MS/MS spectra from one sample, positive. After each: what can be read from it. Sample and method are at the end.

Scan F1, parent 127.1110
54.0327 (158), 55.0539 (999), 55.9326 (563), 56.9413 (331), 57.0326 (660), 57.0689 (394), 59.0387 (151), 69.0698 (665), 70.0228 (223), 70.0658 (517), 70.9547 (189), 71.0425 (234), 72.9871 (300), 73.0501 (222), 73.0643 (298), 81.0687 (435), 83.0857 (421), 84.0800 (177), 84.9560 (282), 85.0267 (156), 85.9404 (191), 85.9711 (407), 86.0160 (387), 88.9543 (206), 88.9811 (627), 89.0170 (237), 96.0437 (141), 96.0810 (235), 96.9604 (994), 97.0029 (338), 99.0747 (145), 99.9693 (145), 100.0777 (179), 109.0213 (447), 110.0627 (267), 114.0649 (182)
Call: Neutral losses: C2H6O to 81.0687. Low-mass fragments fit 96.0810 C6H10N+, 84.0800 C5H10N+, 83.0857 C6H11+, 70.0658 C4H8N+, 69.0698 C5H9+, 57.0689 C4H9+, 57.0326 C3H5O+, 55.0539 C4H7+, 54.0327 C3H4N+. Commonly read as 84.0800 (lysine or pipecolate immonium), 70.0658 (proline immonium), though other structures fit. tR 9.4 min.

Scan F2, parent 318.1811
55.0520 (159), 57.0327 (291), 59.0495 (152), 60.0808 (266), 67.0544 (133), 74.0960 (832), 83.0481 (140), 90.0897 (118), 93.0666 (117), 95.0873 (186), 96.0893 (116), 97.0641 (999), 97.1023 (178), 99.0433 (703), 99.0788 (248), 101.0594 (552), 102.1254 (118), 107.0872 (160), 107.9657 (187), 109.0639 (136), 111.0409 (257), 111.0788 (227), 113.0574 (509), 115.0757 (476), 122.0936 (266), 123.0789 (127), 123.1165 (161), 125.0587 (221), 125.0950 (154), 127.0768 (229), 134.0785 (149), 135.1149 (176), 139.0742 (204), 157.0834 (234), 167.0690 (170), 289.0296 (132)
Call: Low-mass fragments fit 123.1165 C9H15+, 97.1023 C7H13+, 74.0960 C4H12N+, 67.0544 C5H7+, 60.0808 C3H10N+, 59.0495 C3H7O+, 57.0327 C3H5O+. Tentative formulas, best first: C17H24N3O3+ (score 0.39, explains 76%). tR 9.5 min.

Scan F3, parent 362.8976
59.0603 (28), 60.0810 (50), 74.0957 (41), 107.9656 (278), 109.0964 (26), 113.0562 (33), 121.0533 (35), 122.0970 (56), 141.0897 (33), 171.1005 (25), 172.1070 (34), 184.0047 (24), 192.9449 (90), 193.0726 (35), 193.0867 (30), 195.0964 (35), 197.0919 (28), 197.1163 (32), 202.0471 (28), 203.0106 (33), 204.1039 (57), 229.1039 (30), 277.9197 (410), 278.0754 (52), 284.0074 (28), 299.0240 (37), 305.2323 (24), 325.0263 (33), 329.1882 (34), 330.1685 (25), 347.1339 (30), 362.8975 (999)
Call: Low-mass fragments fit 122.0970 C8H12N+, 74.0957 C4H12N+, 60.0810 C3H10N+, 59.0603 C2H7N2+. tR 9.6 min.

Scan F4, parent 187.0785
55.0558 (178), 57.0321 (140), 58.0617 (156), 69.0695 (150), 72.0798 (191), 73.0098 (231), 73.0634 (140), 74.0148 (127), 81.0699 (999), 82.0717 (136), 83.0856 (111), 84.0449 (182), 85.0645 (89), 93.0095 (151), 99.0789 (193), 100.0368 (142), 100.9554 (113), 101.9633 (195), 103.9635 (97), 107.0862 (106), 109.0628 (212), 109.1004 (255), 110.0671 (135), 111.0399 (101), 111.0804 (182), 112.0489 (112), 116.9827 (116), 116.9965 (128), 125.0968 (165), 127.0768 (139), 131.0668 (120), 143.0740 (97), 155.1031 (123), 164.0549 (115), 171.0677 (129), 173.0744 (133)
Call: Low-mass fragments fit 125.0968 C8H13O+, 107.0862 C8H11+, 83.0856 C6H11+, 81.0699 C6H9+, 69.0695 C5H9+, 57.0321 C3H5O+. tR 9.8 min.

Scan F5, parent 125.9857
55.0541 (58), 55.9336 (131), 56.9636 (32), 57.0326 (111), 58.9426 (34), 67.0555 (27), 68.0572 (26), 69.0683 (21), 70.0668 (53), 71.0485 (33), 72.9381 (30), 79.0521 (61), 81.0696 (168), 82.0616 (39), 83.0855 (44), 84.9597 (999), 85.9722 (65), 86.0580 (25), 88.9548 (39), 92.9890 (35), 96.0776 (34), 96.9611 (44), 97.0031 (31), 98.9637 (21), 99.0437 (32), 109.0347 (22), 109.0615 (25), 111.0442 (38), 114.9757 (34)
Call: No confident match or formula. tR 9.8 min.

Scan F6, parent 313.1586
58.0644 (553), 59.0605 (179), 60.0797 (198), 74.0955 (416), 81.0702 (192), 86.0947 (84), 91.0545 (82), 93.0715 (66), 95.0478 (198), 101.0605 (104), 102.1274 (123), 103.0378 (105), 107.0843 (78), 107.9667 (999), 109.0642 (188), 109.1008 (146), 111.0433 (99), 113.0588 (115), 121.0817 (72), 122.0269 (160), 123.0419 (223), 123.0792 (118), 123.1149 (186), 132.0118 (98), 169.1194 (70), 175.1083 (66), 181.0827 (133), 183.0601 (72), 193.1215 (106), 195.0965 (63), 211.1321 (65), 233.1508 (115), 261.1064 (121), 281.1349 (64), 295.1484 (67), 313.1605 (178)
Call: Low-mass fragments fit 109.1008 C8H13+, 103.0378 C4H7O3+, 102.1274 C6H16N+, 101.0605 C5H9O2+, 91.0545 C7H7+, 81.0702 C6H9+, 74.0955 C4H12N+, 60.0797 C3H10N+, 59.0605 C2H7N2+, 58.0644 C3H8N+. Tentative formulas, best first: C15H25N2O3S+ (score 0.25, explains 82%). tR 9.9 min.

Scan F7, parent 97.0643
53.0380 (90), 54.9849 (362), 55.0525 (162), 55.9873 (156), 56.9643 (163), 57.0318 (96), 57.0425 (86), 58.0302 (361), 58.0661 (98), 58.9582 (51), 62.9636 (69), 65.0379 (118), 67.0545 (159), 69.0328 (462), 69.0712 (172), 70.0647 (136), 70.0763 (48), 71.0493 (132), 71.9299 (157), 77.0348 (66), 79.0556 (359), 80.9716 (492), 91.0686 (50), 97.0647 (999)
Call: Neutral losses: C2H4 to 69.0328, CH2O to 67.0545, CH4O to 65.0379. Low-mass fragments fit 67.0545 C5H7+. tR 9.9 min.

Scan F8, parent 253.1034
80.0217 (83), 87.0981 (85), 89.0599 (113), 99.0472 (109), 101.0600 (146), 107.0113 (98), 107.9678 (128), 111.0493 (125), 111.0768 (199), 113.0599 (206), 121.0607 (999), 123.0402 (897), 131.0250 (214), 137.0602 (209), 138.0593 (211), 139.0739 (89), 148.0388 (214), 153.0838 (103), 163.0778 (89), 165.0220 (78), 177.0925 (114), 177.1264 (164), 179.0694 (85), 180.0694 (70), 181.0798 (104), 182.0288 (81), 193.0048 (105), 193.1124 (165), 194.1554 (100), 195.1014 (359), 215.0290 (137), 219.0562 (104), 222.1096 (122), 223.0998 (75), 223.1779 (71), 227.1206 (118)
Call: Neutral losses: C5H8O4 to 121.0607. Low-mass fragments fit 89.0599 C4H9O2+. tR 10.1 min.

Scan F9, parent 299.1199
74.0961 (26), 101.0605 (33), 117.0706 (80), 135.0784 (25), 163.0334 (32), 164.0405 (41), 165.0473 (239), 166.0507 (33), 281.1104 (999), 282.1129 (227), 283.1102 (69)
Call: Tentatively Cc1ccc2nc(SCC(C)(O)c3ccccc3)[nH]c2c1 (C17H18N2OS, [M+H]+). Likely class: Benzimidazoles. tR 10.4 min.
Peak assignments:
- 117.0706 C9H9+
- 165.0473 C8H9N2S+
- 281.1104 C17H17N2S+
Ranked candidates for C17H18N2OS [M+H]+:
- Cc1ccc2nc(SCC(C)(O)c3ccccc3)[nH]c2c1: 0.60
- something else: 0.40

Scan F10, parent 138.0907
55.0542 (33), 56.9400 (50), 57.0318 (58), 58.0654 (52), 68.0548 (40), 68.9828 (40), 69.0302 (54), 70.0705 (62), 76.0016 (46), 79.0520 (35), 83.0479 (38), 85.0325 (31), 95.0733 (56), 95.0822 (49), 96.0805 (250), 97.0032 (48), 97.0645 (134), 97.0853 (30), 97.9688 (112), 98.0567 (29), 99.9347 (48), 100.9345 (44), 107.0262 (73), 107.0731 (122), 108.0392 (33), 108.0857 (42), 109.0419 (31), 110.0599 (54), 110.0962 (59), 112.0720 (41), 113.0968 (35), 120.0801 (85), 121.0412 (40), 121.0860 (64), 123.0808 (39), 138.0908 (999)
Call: Composition C8H12NO+; not identified further. tR 10.4 min.

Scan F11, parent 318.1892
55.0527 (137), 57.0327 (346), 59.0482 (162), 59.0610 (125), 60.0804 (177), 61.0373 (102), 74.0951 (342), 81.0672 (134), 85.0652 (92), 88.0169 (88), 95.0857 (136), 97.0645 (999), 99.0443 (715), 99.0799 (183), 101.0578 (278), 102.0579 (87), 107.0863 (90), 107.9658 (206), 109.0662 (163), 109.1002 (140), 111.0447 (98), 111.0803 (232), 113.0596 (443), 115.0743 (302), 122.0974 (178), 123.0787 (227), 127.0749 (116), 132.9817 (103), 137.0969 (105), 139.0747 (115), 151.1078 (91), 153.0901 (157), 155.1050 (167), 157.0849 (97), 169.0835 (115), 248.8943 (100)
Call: Low-mass fragments fit 137.0969 C9H13O+, 122.0974 C8H12N+, 111.0447 C6H7O2+, 107.0863 C8H11+, 95.0857 C7H11+, 74.0951 C4H12N+, 60.0804 C3H10N+, 59.0610 C2H7N2+, 59.0482 C3H7O+, 57.0327 C3H5O+. tR 10.4 min.

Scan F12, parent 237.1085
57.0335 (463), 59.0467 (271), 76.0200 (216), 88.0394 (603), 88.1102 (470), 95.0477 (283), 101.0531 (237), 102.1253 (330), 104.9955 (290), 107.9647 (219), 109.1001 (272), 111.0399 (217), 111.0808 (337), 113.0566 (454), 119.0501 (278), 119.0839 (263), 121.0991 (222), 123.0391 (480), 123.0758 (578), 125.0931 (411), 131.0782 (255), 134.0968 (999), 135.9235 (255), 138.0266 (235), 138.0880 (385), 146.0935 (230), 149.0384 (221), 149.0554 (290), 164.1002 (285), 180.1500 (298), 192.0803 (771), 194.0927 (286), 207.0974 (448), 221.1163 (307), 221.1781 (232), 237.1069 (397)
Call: Neutral losses: CH2O to 207.0974. Low-mass fragments fit 88.0394 C3H6NO2+, 57.0335 C3H5O+. tR 10.6 min.

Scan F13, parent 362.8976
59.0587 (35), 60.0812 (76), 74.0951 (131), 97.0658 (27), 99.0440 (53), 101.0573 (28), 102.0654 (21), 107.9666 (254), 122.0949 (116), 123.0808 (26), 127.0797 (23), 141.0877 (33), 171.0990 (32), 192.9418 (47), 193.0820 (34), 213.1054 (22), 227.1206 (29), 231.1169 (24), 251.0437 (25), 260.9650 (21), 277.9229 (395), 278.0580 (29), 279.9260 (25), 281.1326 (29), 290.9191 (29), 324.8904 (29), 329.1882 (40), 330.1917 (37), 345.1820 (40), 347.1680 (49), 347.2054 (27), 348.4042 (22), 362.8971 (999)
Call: Low-mass fragments fit 102.0654 C3H8N3O+, 97.0658 C6H9O+, 74.0951 C4H12N+, 60.0812 C3H10N+. tR 10.9 min.

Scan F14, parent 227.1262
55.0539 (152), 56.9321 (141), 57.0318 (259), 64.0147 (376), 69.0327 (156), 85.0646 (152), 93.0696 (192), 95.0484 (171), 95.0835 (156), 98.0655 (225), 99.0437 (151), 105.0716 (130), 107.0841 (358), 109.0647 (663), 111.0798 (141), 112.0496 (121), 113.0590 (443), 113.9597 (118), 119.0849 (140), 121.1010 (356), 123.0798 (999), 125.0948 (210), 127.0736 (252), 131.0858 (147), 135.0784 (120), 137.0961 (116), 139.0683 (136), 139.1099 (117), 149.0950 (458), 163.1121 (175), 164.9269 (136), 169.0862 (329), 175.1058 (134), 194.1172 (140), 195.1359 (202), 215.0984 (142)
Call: Best ion formula, uncertain: C12H19O4+. tR 10.9 min.
Peak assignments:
- 55.0539 C4H7+
- 69.0327 C4H5O+
- 85.0646 C5H9O+
- 93.0696 C7H9+
- 95.0484 C6H7O+
- 99.0437 C5H7O2+
- 107.0841 C8H11+
- 109.0647 C7H9O+
- 111.0798 C7H11O+
- 113.0590 C6H9O2+
- 119.0849 C9H11+
- 121.1010 C9H13+
- 123.0798 C8H11O+
- 125.0948 C8H13O+
- 131.0858 C10H11+
- 137.0961 C9H13O+
- 149.0950 C10H13O+
- 163.1121 C11H15O+
- 169.0862 C9H13O3+

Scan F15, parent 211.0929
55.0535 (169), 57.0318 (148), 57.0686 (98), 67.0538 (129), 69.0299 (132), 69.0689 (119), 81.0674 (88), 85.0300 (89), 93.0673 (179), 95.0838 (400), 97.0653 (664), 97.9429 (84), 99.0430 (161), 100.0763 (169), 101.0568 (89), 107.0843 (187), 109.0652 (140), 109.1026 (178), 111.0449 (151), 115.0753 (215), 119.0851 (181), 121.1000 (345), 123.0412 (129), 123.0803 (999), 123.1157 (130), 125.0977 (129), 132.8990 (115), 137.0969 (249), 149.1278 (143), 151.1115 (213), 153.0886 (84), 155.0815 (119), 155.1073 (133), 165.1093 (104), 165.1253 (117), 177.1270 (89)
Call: Best ion formula, uncertain: C9H16NaO4+. This spectrum alone may not be enough to confirm it. tR 11.0 min.
Peak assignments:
- 55.0535 C4H7+
- 57.0686 C4H9+
- 67.0538 C5H7+
- 69.0299 C2H6NaO+
- 69.0689 C5H9+
- 97.0653 C6H9O+
- 99.0430 C5H7O2+
- 109.0652 C7H9O+
- 111.0449 C6H7O2+
- 115.0753 C6H11O2+
- 119.0851 C9H11+
- 123.0412 C5H8NaO2+
- 123.0803 C8H11O+
- 137.0969 C9H13O+
- 153.0886 C7H14NaO2+

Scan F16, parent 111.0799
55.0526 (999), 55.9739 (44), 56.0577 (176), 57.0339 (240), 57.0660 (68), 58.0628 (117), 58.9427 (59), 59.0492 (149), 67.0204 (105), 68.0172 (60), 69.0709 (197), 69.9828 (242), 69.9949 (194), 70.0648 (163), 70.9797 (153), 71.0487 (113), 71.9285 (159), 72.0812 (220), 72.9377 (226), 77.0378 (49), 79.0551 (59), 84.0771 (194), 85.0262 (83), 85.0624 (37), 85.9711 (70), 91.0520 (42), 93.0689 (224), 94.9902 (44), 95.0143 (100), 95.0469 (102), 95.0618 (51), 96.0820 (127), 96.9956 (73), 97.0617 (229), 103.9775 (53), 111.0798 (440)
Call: Neutral losses: H2O to 93.0689. Low-mass fragments fit 79.0551 C6H7+, 70.0648 C4H8N+, 69.0709 C5H9+, 59.0492 C3H7O+, 57.0339 C3H5O+. Commonly read as 70.0648 (proline immonium), though other structures fit. tR 11.1 min.

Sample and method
Source given for the study: Homo sapiens
Acquired on: 6545 Q-TOF LC/MS
Data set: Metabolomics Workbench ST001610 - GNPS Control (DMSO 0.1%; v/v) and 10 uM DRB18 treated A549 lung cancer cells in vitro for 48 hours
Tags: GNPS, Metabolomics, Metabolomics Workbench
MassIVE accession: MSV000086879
